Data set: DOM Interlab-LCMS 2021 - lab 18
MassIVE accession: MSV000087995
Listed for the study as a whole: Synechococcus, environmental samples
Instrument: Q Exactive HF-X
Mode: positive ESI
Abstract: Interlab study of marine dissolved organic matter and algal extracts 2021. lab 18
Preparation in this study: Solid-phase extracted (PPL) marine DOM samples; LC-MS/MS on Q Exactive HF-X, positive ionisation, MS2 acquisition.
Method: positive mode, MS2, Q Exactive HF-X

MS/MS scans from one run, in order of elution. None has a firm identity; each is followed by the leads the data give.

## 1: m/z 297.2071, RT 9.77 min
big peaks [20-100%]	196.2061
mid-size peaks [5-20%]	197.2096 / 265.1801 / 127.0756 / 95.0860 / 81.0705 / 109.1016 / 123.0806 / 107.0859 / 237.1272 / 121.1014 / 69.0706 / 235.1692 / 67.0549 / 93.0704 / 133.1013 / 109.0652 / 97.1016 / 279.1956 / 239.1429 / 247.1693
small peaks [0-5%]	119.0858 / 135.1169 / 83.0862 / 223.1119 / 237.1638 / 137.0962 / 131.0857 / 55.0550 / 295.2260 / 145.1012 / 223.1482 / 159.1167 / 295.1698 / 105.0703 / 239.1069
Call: Tentative composition C17H29O4+. Another ion of the same compound would help confirm this. Much of the strong signal is not assigned to this ion.

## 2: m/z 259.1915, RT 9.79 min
big peaks [20-100%]	257.1752 / 175.1482 [C13H19+ (loss of CH8O4)] / 119.0858 [C9H11+] / 163.1481 [C12H19+ (loss of C2H8O4)] / 95.0860 [C7H11+] / 259.1906 [C14H27O4+ precursor] / 193.1589 [C13H21O+ (loss of CH6O3)] / 173.1326 [C13H17+ (loss of CH10O4)] / 185.1327 / 109.1015 [C8H13+] / 221.1537 / 81.0705 [C6H9+] / 107.0859 [C8H11+] / 176.1516 / 83.0861 [C6H11+] / 137.0962 [C9H13O+] / 181.1589 [C12H21O+ (loss of C2H6O3)] / 133.1013 [C10H13+]
mid-size peaks [5-20%]	199.1119 / 121.1015 [C9H13+] / 93.0704 [C7H9+] / 97.1016 [C7H13+] / 203.1433 / 239.1642 / 199.1480 / 257.1538 / 69.0706 [C5H9+] / 157.1013 [C12H13+] / 123.0807 [C8H11O+] / 171.1170 [C13H15+ (loss of CH12O4)] / 145.1011 [C11H13+] / 67.0549 [C5H7+] / 147.1169 [C11H15+] / 194.1621 / 222.1573 / 143.0858 [C11H11+]
Call: Ion C14H27O4+, likely [M+H]+ of C14H26O4; structure open.

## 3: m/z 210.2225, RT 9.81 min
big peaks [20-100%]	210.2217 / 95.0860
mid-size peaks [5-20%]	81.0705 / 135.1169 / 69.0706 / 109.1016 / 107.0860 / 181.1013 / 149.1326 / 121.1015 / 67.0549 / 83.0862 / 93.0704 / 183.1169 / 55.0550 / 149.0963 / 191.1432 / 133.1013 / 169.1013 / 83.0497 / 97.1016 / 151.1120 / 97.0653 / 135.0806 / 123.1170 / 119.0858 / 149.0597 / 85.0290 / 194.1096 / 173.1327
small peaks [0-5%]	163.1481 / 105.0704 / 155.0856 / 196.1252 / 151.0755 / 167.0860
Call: Ion formula C14H28N+; adduct and structure open.

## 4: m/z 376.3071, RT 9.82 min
big peaks [20-100%]	195.1380 [C12H19O2+] / 276.1675 / 277.2161 [C18H29O2+ (loss of C2H13NO3)] / 149.1326 [C11H17+] / 275.1641 / 95.0860 [C7H11+] / 227.1644 / 81.0705 [C6H9+] / 99.0808 [C6H11O+] / 308.1937 / 93.0704 [C7H9+] / 71.0862 [C5H11+] / 309.2426 [C19H33O3+ (loss of CH9NO2)] / 159.1169 [C12H15+] / 133.1014 [C10H13+] / 135.1168 [C10H15+] / 323.2578 [C20H35O3+ (loss of 2 H2O + NH3)] / 109.1016 [C8H13+] / 107.0859 [C8H11+] / 121.1013 [C9H13+] / 67.0549 [C5H7+] / 163.1116 [C11H15O+] / 177.1273 [C12H17O+] / 83.0861 [C6H11+] / 147.1169 [C11H15+] / 343.1905 / 291.2325 [C19H31O2+ (loss of CH11NO3)] / 151.1118 [C10H15O+] / 285.1483 / 69.0705 [C5H9+] / 283.1701 / 343.1543 / 257.1533 / 119.0858 [C9H11+] / 307.1901 / 79.0548 [C6H7+]
Call: Ion C20H42NO5+, likely [M+NH4]+ of C20H38O5; structure open.

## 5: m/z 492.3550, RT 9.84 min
big peaks [20-100%]	492.3534 [C25H50NO8+ precursor] / 284.2949 [C18H38NO+] / 302.3053 [C18H40NO2+] / 60.0451 [C2H6NO+] / 367.3081 / 326.3054 [C20H40NO2+] / 474.3428 [C25H48NO7+ (loss of H2O)]
mid-size peaks [5-20%]	456.3321 [C25H46NO6+ (loss of 2 H2O)] / 344.3163 [C20H42NO3+] / 155.0339 [C7H7O4+] / 113.0237 [C5H5O3+] / 303.3090 / 285.2980 / 173.0444 [C7H9O5+] / 95.0860 [C7H11+] / 102.0554 [C4H8NO2+] / 266.2842 [C18H36N+] / 308.2946 [C20H38NO+] / 85.0290 [C4H5O2+] / 81.0705 [C6H9+] / 172.0605 [C7H10NO4+] / 254.2841 [C17H36N+] / 109.1016 [C8H13+] / 438.3227 [C25H44NO5+ (loss of 3 H2O)] / 475.3468 / 72.0450 [C3H6NO+] / 368.3123 / 83.0862 [C6H11+] / 457.3360
small peaks [0-5%]	84.0450 [C4H6NO+] / 327.3087 / 126.0554 [C6H8NO2+] / 345.3187 / 408.3095 / 67.0549 [C5H7+] / 97.1016 [C7H13+]
Call: Ion C25H50NO8+, likely [M+H]+ of C25H49NO8; structure open.

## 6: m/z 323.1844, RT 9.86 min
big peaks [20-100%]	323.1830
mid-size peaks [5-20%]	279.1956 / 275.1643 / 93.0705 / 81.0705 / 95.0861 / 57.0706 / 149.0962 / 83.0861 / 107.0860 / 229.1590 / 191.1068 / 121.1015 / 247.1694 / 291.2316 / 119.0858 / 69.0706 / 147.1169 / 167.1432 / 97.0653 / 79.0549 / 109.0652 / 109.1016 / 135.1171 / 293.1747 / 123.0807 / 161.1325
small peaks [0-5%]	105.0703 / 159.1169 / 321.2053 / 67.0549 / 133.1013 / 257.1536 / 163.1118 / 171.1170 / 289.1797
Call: Formula candidates: C18H27O5+ 0.35. Neutral losses: CH2O to 293.1747, CO2 to 279.1956. By mass alone: 171.1170 C13H15+, 161.1325 C12H17+, 159.1169 C12H15+, 147.1169 C11H15+, 135.1171 C10H15+, 133.1013 C10H13+, 121.1015 C9H13+, 119.0858 C9H11+, 109.1016 C8H13+, 109.0652 C7H9O+, 107.0860 C8H11+, 105.0703 C8H9+, 97.0653 C6H9O+, 95.0861 C7H11+, 93.0705 C7H9+, 83.0861 C6H11+, 81.0705 C6H9+, 79.0549 C6H7+, 69.0706 C5H9+, 67.0549 C5H7+, 57.0706 C4H9+.

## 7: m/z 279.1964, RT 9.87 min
big peaks [20-100%]	279.1954 [C17H27O3+ precursor]
mid-size peaks [5-20%]	277.2163 / 137.0598 [C8H9O2+] / 149.0235 / 81.0705 [C6H9+]
small peaks [0-5%]	95.0860 [C7H11+] / 121.1014 [C9H13+] / 107.0859 [C8H11+] / 135.1169 [C10H15+] / 93.0704 [C7H9+] / 109.1015 [C8H13+] / 69.0706 [C5H9+] / 277.1805 / 67.0549 [C5H7+] / 219.1745 [C15H23O+ (loss of C2H4O2)] / 133.1012 [C10H13+] / 149.1328 [C11H17+] / 57.0707 [C4H9+] / 147.1169 [C11H15+] / 79.0549 [C6H7+] / 119.0858 [C9H11+] / 149.0961 [C10H13O+] / 151.1118 [C10H15O+] / 105.0703 [C8H9+] / 161.1324 [C12H17+] / 247.1692 [C16H23O2+ (loss of CH4O)] / 163.1117 [C11H15O+] / 123.1171 [C9H15+] / 145.1013 [C11H13+] / 137.0961 [C9H13O+] / 159.1170 [C12H15+] / 223.1328 [C13H19O3+ (loss of C4H8)] / 249.1847 [C16H25O2+ (loss of CH2O)] / 83.0861 [C6H11+] / 123.0807 [C8H11O+] / 161.0963 [C11H13O+]
Call: Ion formula C17H27O3+; adduct and structure open.

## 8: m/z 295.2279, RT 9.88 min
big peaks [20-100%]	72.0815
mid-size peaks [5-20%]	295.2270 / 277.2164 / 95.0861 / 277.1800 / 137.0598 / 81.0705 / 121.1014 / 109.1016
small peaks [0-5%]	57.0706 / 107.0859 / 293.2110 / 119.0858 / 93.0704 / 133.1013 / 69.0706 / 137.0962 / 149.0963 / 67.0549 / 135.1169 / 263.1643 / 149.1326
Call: Ion C18H31O3+, likely [M+H]+ of C18H30O3; structure open. Much of the strong signal is not assigned to this ion.

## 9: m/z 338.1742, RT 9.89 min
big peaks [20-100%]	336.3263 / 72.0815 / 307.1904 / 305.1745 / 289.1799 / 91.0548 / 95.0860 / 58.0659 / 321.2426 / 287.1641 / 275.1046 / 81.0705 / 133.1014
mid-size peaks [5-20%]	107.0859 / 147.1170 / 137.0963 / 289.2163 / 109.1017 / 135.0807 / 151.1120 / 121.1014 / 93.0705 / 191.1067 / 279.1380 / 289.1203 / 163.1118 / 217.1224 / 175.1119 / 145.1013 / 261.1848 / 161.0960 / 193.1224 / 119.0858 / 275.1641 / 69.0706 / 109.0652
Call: By mass alone: 147.1170 C11H15+, 145.1013 C11H13+, 133.1014 C10H13+, 121.1014 C9H13+, 119.0858 C9H11+, 109.1017 C8H13+, 109.0652 C7H9O+, 107.0859 C8H11+, 95.0860 C7H11+, 93.0705 C7H9+, 91.0548 C7H7+, 81.0705 C6H9+, 72.0815 C4H10N+, 69.0706 C5H9+, 58.0659 C3H8N+.

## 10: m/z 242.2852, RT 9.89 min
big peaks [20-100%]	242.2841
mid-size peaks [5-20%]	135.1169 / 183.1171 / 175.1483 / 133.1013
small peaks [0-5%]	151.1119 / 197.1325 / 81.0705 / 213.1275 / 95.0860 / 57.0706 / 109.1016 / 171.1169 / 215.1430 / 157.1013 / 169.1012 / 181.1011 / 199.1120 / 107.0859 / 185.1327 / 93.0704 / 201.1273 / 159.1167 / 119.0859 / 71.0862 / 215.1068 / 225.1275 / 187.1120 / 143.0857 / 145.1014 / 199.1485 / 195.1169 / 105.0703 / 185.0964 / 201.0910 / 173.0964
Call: Tentative composition C16H36N+.

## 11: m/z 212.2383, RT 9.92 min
big peaks [20-100%]	212.2374 [C14H30N+ precursor] / 58.0659 [C3H8N+]
mid-size peaks [5-20%]	169.1013 / 183.1170
small peaks [0-5%]	157.1015 / 135.1169 / 171.1171 / 109.1016 [C8H13+] / 185.0963 / 95.0861 [C7H11+] / 107.0859 / 81.0705 [C6H9+] / 185.1325 / 155.0856 / 93.0705 / 151.1119 / 143.0857 / 196.1250 / 119.0858 / 166.1591 / 69.0706 [C5H9+] / 133.1013 / 171.0807 / 183.0806 / 83.0861 [C6H11+] / 151.0754 / 137.0963 / 121.1016 / 193.1014 / 195.1161 / 57.0706 [C4H9+] / 153.1275 / 179.1068 / 175.1481 / 123.1170 / 196.0887
Call: Tentative composition C14H30N+.

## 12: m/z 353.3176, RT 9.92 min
big peaks [20-100%]	353.3164 [C21H41N2O2+ precursor] / 75.0560 [C2H7N2O+] / 334.2414 / 95.0861 [C7H11+] / 217.1225 / 289.1202
mid-size peaks [5-20%]	189.1274 [C13H17O+] / 81.0705 [C6H9+] / 221.1540 / 109.1016 [C8H13+] / 124.0065 / 171.1170 [C13H15+] / 69.0706 [C5H9+] / 207.1381 / 303.1360 / 173.1327 [C13H17+] / 147.1169 [C11H15+] / 83.0861 [C6H11+] / 107.0859 [C8H11+] / 161.1326 [C12H17+] / 67.0549 [C5H7+] / 133.1014 [C10H13+] / 111.0444 [C6H7O2+] / 97.1017 [C7H13+] / 93.0704 [C7H9+] / 217.1951 / 191.1431 [C13H19O+] / 299.2038 / 121.1015 [C9H13+] / 249.1487 / 119.0859 [C9H11+] / 57.0706 [C4H9+] / 267.1591 / 135.1168 [C10H15+] / 235.1335 / 123.1172 [C9H15+]
Call: Tentative composition C21H41N2O2+.

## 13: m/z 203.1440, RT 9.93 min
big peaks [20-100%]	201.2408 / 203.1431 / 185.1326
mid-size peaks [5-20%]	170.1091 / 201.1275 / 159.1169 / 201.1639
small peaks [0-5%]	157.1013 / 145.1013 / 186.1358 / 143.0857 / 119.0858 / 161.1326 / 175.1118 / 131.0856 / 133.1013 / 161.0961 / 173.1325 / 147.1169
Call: Ion formula C14H19O+; adduct and structure open.

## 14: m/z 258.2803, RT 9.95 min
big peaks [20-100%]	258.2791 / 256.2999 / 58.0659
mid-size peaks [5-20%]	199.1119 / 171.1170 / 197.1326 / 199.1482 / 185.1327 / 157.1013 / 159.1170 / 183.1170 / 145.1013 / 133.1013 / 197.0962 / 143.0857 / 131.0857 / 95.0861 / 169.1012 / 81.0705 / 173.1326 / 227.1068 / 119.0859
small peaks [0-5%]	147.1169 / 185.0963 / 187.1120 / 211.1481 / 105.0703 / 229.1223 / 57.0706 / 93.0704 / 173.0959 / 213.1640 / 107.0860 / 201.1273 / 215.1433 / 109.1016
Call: Tentative composition C16H36NO+.

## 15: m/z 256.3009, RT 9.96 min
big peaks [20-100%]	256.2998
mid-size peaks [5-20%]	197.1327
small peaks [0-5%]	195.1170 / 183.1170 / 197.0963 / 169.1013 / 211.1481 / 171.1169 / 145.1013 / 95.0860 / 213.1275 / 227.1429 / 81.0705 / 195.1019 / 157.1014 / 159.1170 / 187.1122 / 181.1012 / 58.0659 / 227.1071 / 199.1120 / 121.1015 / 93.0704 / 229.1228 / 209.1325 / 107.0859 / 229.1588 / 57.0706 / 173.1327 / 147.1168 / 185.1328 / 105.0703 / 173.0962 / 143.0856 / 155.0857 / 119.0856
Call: By mass alone: 58.0659 C3H8N+, 57.0706 C4H9+.

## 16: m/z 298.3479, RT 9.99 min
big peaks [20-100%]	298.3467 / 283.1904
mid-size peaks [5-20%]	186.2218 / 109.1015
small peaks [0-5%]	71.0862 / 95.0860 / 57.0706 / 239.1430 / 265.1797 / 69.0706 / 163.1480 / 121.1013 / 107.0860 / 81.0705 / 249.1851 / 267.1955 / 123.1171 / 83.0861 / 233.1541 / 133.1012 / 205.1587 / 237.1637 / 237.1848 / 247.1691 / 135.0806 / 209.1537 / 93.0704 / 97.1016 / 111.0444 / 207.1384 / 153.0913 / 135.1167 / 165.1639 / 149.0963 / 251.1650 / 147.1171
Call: Tentative composition C20H44N+.
